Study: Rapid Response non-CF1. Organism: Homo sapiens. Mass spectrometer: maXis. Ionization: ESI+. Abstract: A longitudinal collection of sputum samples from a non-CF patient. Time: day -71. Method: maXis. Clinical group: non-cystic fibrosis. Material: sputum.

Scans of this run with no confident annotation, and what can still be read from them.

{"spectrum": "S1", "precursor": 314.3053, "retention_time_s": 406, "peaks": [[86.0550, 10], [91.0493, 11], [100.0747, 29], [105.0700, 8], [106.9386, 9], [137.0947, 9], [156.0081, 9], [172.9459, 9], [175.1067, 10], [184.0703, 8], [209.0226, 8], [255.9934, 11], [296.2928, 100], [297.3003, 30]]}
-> Precursor loses H2O to 296.2928. Best ion formula, uncertain: C19H40NO2+.

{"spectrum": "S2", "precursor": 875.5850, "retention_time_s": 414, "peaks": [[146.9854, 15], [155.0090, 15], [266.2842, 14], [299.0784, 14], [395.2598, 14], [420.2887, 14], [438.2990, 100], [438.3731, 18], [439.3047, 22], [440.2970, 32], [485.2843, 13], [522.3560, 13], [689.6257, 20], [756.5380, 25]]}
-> Best ion formula, uncertain: C42H89N2O12P2+. Another ion of the same compound would help confirm this.

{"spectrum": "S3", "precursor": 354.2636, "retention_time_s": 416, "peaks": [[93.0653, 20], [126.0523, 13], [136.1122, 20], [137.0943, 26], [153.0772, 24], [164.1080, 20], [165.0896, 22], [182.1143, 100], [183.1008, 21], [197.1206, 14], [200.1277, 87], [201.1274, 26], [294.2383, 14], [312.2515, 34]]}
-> Precursor loses C2H2O to 312.2515. Best ion formula, uncertain: C20H36NO4+. Some main peaks are unassigned, so the spectrum may be mixed.
